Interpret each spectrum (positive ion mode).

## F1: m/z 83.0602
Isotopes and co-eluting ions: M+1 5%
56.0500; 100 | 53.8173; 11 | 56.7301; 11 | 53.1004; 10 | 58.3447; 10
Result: Likely formula C4H6N2 ([M+H]+, ion C4H7N2+). This scan alone may not settle the call. Estimated probability 0.71. RT 18.1 min. CE 53.
Ranked candidates for C4H6N2 [M+H]+: Fomepizole, Cc1cn[nH]c1: 37%; 1-Methylimidazole, Cn1ccnc1: 11%; 4-methylimidazole, Cc1cnc[nH]1: 4%; not listed: 48%
Peak formulas, by exact mass: 56.0500 = C3H6N+ (HCN lost)

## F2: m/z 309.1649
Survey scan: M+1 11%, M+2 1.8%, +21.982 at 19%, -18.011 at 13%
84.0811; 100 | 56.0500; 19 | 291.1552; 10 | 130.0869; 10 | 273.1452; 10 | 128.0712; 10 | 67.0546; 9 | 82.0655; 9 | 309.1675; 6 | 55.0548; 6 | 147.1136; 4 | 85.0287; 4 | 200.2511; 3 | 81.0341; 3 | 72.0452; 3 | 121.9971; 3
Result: Tentatively fructosyl-lysine, NC(CCCCNCC(=O)C(O)C(O)C(O)CO)C(=O)O (C12H24N2O7, [M+H]+). Class: Carboxylic acids and derivatives. Estimated probability 0.68. RT 18.2 min. CE 53.
Ranked candidates for C12H24N2O7 [M+H]+: fructosyl-lysine, NC(CCCCNCC(=O)C(O)C(O)C(O)CO)C(=O)O: 68%; not listed: 32%
Peak formulas, by exact mass: 309.1675 = C12H25N2O7+ precursor; 291.1552 = C12H23N2O6+ (H2O lost); 273.1452 = C12H21N2O5+ (2 H2O lost); 147.1136 = C6H15N2O2+; 130.0869 = C6H12NO2+; 128.0712 = C6H10NO2+; 84.0811 = C5H10N+; 82.0655 = C5H8N+; 67.0546 = C5H7+; 56.0500 = C3H6N+; 55.0548 = C4H7+

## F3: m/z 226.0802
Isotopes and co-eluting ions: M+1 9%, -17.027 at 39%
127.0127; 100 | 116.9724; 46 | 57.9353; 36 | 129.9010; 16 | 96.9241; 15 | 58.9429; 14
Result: Ion formula probably C12H15ClNO+. The selected precursor is its M+2 isotope peak. RT 18.1 min. CE 53.

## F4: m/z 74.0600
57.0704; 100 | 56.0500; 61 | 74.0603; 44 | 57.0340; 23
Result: Likely formula C3H7NO ([M+H]+, ion C3H8NO+). The spectrum may be mixed. RT 18.1 min. CE 53.

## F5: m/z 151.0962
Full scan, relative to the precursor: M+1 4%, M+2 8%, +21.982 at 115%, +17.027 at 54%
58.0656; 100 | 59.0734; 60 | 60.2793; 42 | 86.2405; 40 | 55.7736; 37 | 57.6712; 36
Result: Ion formula probably C6H15O4+. This scan alone may not settle the call. Much of the strong signal is not assigned to this ion. RT 18.1 min. CE 53.

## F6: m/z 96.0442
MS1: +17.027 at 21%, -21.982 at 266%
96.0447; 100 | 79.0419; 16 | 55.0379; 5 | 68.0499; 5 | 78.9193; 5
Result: Likely formula C5H5NO ([M+H]+, ion C5H6NO+). Estimated probability 0.87. RT 18.1 min. CE 53.
Ranked candidates for C5H5NO [M+H]+: Pyridine-N-oxide, [O-][n+]1ccccc1: 33%; N-cyclopenta-2,4-dien-1-ylidenehydroxylamine, ON=C1C=CC=C1: 10%; not listed: 57%
Peak formulas, by exact mass: 96.0447 = C5H6NO+ precursor; 79.0419 = C5H5N+•; 68.0499 = C4H6N+ (CO lost)

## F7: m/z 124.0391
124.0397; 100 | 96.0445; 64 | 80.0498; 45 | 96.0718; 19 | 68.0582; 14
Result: Likely formula C6H5NO2 ([M+H]+, ion C6H6NO2+). Estimated probability 0.89. The spectrum may be mixed. RT 18.1 min. CE 53.
Ranked candidates for C6H5NO2 [M+H]+: nicotinic acid, O=C(O)c1cccnc1: 48%; Isonicotinic acid, O=C(O)c1ccncc1: 19%; not listed: 33%
Peak formulas, by exact mass: 124.0397 = C6H6NO2+ precursor; 96.0445 = C5H6NO+ (CO lost); 80.0498 = C5H6N+ (CO2 lost)

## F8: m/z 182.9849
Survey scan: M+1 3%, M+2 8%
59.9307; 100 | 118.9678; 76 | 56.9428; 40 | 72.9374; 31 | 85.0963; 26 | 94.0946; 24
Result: Likely inorganic or metal-containing ion. Estimated probability 0.80. RT 18.1 min. CE 53.

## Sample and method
Source: Rattus norvegicus
MS platform: Thermo Q Exactive Orbitrap
Preparation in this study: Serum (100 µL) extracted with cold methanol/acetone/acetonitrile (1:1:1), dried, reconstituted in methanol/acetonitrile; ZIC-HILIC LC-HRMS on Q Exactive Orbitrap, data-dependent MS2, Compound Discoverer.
Treatment: vehicle (saline)
Health: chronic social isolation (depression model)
Time: 3 weeks treatment
Material: serum
This injection: group: Chronic social isolation
Project: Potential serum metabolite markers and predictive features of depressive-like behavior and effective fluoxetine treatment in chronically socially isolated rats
